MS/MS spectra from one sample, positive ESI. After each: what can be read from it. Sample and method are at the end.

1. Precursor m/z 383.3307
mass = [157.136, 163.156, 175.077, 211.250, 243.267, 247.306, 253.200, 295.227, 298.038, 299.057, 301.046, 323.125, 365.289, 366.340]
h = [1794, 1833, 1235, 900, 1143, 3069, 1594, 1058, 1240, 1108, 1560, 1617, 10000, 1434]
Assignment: No annotation. Observed at 19.5 min.

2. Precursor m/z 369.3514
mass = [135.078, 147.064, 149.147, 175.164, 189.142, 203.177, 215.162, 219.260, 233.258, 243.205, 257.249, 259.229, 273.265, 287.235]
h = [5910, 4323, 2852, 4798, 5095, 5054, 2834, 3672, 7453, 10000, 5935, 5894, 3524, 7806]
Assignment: Ion formula C27H45+; adduct and structure open. This scan alone may not settle the call. Some main peaks are unassigned, so the spectrum may be mixed. Observed at 19.6 min.

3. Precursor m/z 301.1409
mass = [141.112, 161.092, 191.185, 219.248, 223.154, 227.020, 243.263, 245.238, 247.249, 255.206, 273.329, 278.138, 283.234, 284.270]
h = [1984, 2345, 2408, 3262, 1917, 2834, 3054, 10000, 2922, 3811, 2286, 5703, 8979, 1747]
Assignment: Ion formula C16H22NaO4+; adduct and structure open. This ion alone may not settle the call. Some main peaks are unassigned, so the spectrum may be mixed. Observed at 19.6 min.

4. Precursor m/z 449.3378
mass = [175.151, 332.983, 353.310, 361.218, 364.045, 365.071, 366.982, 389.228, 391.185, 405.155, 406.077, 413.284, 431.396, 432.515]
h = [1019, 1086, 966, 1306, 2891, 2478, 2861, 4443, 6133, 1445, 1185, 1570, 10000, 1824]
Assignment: Best ion formula, uncertain: C26H45N2O4+. This scan alone may not settle the call. Some main peaks are unassigned, so the spectrum may be mixed. Observed at 19.6 min.

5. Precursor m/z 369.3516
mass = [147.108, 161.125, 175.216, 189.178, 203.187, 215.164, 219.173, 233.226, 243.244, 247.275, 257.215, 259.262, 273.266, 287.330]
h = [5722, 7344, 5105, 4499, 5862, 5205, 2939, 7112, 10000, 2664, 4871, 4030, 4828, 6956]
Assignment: Ion formula C27H45+; adduct and structure open. This scan alone may not settle the call. Some main peaks are unassigned, so the spectrum may be mixed. Observed at 19.7 min.

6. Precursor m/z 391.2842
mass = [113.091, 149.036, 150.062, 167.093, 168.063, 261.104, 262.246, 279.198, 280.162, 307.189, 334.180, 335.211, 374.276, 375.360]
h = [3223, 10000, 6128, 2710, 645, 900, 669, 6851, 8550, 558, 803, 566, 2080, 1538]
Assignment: Best ion formula, uncertain: C24H39O4+. Some main peaks are unassigned, so the spectrum may be mixed. Observed at 19.8 min.

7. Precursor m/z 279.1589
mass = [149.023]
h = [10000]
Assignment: Ion C16H23O4+, likely [M+H]+ of C16H22O4; structure open. Confidence 0.98. Observed at 19.8 min.
Possible structures for C16H22O4 [M+H]+ (probability): Dibutyl phthalate, CCCCOC(=O)c1ccccc1C(=O)OCCCC: 0.30 | Diisobutyl phthalate, CC(C)COC(=O)c1ccccc1C(=O)OCC(C)C: 0.11 | MEHP, CCCCC(CC)COC(=O)c1ccccc1C(=O)O: 0.07 | Octyl hydrogen phthalate, CCCCCCCCOC(=O)c1ccccc1C(=O)O: 0.05 | other: 0.47
Fragment ions: 149.023 C8H5O3+

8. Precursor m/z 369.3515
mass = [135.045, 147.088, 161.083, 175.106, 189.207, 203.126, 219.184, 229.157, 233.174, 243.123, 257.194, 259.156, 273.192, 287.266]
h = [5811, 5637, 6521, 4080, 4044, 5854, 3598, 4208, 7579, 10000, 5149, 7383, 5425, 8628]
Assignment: Ion formula C27H45+; adduct and structure open. This scan alone may not settle the call. Some main peaks are unassigned, so the spectrum may be mixed. Observed at 19.9 min.

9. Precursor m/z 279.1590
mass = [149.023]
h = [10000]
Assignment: Ion C16H23O4+, likely [M+H]+ of C16H22O4; structure open. Confidence 0.98. Observed at 20.0 min.
Possible structures for C16H22O4 [M+H]+ (probability): Dibutyl phthalate, CCCCOC(=O)c1ccccc1C(=O)OCCCC: 0.30 | Diisobutyl phthalate, CC(C)COC(=O)c1ccccc1C(=O)OCC(C)C: 0.11 | MEHP, CCCCC(CC)COC(=O)c1ccccc1C(=O)O: 0.07 | Octyl hydrogen phthalate, CCCCCCCCOC(=O)c1ccccc1C(=O)O: 0.05 | other: 0.47
Fragment ions: 149.023 C8H5O3+

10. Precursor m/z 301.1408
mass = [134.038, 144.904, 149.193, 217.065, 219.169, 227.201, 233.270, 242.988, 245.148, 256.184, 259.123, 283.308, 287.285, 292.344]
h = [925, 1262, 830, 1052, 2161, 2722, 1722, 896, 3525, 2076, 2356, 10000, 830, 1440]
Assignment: Ion formula C16H22NaO4+; adduct and structure open. This ion alone may not settle the call. Some main peaks are unassigned, so the spectrum may be mixed. Observed at 20.0 min.

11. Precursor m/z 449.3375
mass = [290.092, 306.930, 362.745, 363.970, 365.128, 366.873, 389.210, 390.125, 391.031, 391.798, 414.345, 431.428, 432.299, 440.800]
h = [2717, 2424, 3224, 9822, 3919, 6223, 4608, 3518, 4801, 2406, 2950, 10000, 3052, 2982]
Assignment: Best ion formula, uncertain: C26H45N2O4+. This scan alone may not settle the call. Some main peaks are unassigned, so the spectrum may be mixed. Observed at 20.0 min.

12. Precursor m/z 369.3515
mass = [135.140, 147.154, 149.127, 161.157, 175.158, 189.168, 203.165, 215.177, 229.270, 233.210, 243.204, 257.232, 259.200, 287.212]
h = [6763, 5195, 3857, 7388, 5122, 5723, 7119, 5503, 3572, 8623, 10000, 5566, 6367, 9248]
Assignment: Ion formula C27H45+; adduct and structure open. This scan alone may not settle the call. Some main peaks are unassigned, so the spectrum may be mixed. Observed at 20.1 min.

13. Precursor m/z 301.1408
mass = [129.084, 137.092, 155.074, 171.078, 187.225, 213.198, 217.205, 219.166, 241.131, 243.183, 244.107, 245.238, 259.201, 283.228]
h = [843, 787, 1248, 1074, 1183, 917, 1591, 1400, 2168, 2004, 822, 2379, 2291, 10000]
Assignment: Ion formula C16H22NaO4+; adduct and structure open. This ion alone may not settle the call. Some main peaks are unassigned, so the spectrum may be mixed. Observed at 20.2 min.

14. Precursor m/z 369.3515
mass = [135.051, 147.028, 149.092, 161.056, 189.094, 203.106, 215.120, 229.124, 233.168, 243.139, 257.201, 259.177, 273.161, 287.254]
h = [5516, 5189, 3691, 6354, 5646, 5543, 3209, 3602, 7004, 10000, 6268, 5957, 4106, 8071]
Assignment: Ion formula C27H45+; adduct and structure open. This scan alone may not settle the call. Some main peaks are unassigned, so the spectrum may be mixed. Observed at 20.3 min.

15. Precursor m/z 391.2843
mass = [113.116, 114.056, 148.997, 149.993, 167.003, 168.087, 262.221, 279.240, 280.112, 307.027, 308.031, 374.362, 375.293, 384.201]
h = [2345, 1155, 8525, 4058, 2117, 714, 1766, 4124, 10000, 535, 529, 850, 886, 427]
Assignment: Best ion formula, uncertain: C24H39O4+. This scan alone may not settle the call. Some main peaks are unassigned, so the spectrum may be mixed. Observed at 20.3 min.

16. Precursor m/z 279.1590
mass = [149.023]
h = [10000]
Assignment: Ion C16H23O4+, likely [M+H]+ of C16H22O4; structure open. Confidence 0.98. Observed at 20.3 min.
Possible structures for C16H22O4 [M+H]+ (probability): Dibutyl phthalate, CCCCOC(=O)c1ccccc1C(=O)OCCCC: 0.30 | Diisobutyl phthalate, CC(C)COC(=O)c1ccccc1C(=O)OCC(C)C: 0.11 | MEHP, CCCCC(CC)COC(=O)c1ccccc1C(=O)O: 0.07 | Octyl hydrogen phthalate, CCCCCCCCOC(=O)c1ccccc1C(=O)O: 0.05 | other: 0.47
Fragment ions: 149.023 C8H5O3+

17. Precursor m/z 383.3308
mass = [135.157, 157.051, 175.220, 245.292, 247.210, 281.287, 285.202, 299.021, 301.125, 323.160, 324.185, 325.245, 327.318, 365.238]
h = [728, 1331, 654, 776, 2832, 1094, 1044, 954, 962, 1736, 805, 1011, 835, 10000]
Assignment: By mass alone: 157.051 C8H5N4+. Observed at 20.5 min.

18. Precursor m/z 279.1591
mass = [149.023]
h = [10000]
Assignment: Ion C16H23O4+, likely [M+H]+ of C16H22O4; structure open. This scan alone may not settle the call. Confidence 0.78. Observed at 20.5 min.
Possible structures for C16H22O4 [M+H]+ (probability): Dibutyl phthalate, CCCCOC(=O)c1ccccc1C(=O)OCCCC: 0.27 | Diisobutyl phthalate, CC(C)COC(=O)c1ccccc1C(=O)OCC(C)C: 0.06 | Octyl hydrogen phthalate, CCCCCCCCOC(=O)c1ccccc1C(=O)O: 0.05 | other: 0.62
Fragment ions: 149.023 C8H5O3+

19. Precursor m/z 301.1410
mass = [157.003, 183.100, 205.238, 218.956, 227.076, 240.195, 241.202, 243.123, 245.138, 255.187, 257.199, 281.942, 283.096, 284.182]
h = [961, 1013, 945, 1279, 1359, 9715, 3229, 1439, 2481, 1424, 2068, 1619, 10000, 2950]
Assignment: Ion formula C16H22NaO4+; adduct and structure open. This ion alone may not settle the call. Some main peaks are unassigned, so the spectrum may be mixed. Observed at 20.6 min.

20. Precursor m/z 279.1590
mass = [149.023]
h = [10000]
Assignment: Ion C16H23O4+, likely [M+H]+ of C16H22O4; structure open. Confidence 0.98. Observed at 20.7 min.
Possible structures for C16H22O4 [M+H]+ (probability): Dibutyl phthalate, CCCCOC(=O)c1ccccc1C(=O)OCCCC: 0.30 | Diisobutyl phthalate, CC(C)COC(=O)c1ccccc1C(=O)OCC(C)C: 0.11 | MEHP, CCCCC(CC)COC(=O)c1ccccc1C(=O)O: 0.07 | Octyl hydrogen phthalate, CCCCCCCCOC(=O)c1ccccc1C(=O)O: 0.05 | other: 0.47
Fragment ions: 149.023 C8H5O3+

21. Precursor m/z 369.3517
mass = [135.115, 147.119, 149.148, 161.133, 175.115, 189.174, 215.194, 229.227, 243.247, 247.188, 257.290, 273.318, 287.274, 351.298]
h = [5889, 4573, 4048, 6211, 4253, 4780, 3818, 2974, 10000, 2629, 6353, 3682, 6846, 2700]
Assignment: Ion formula C27H45+; adduct and structure open. This scan alone may not settle the call. Some main peaks are unassigned, so the spectrum may be mixed. Observed at 20.7 min.

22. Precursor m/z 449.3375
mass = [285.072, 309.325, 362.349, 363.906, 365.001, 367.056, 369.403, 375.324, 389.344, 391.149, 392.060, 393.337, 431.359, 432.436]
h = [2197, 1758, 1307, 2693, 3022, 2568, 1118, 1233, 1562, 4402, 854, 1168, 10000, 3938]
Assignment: Best ion formula, uncertain: C26H45N2O4+. This scan alone may not settle the call. Some main peaks are unassigned, so the spectrum may be mixed. Observed at 20.8 min.

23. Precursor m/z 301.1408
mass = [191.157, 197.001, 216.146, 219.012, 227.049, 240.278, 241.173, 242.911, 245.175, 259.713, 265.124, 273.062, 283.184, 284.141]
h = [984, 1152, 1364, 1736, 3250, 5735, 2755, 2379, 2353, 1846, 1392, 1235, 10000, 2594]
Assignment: Ion formula C16H22NaO4+; adduct and structure open. This ion alone may not settle the call. Some main peaks are unassigned, so the spectrum may be mixed. Observed at 20.9 min.

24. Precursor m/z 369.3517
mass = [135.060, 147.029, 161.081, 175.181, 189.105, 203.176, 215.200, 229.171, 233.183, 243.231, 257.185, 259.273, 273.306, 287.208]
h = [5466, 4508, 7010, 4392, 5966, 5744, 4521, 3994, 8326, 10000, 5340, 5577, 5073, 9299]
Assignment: Ion formula C27H45+; adduct and structure open. This scan alone may not settle the call. Some main peaks are unassigned, so the spectrum may be mixed. Observed at 20.9 min.

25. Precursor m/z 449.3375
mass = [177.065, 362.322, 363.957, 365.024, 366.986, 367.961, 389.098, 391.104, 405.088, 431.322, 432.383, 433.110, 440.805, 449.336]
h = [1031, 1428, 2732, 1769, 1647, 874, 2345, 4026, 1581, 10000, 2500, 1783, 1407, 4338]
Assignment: Best ion formula, uncertain: C26H45N2O4+. This scan alone may not settle the call. Some main peaks are unassigned, so the spectrum may be mixed. Observed at 21.0 min.

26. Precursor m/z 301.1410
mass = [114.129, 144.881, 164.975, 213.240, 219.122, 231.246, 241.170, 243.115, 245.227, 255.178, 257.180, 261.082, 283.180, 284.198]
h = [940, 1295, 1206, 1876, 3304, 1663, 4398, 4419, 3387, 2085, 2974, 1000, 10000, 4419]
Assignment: Ion formula C16H22NaO4+; adduct and structure open. This ion alone may not settle the call. Some main peaks are unassigned, so the spectrum may be mixed. Observed at 21.1 min.

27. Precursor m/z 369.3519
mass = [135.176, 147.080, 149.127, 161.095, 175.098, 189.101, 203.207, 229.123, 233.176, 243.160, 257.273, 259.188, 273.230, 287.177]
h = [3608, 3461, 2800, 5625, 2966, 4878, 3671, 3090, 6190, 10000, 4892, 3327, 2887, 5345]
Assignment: Ion formula C27H45+; adduct and structure open. This scan alone may not settle the call. Some main peaks are unassigned, so the spectrum may be mixed. Observed at 21.1 min.

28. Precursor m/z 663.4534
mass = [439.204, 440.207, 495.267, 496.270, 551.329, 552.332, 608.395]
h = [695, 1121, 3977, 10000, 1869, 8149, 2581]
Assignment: [M+H]+ of C42H63O4P, probably Tris(2,4-di-tert-butylphenyl)phosphate, CC(C)(C)c1ccc(OP(=O)(Oc2ccc(C(C)(C)C)cc2C(C)(C)C)Oc2ccc(C(C)(C)C)cc2C(C)(C)C)c(C(C)(C)C)c1. Observed at 21.1 min.

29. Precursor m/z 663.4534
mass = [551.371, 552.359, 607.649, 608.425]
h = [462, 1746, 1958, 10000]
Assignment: Ion formula C42H64O4P+; adduct and structure open. This scan alone may not settle the call. Observed at 21.2 min.

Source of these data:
MS platform: LTQ Velos ETD
Run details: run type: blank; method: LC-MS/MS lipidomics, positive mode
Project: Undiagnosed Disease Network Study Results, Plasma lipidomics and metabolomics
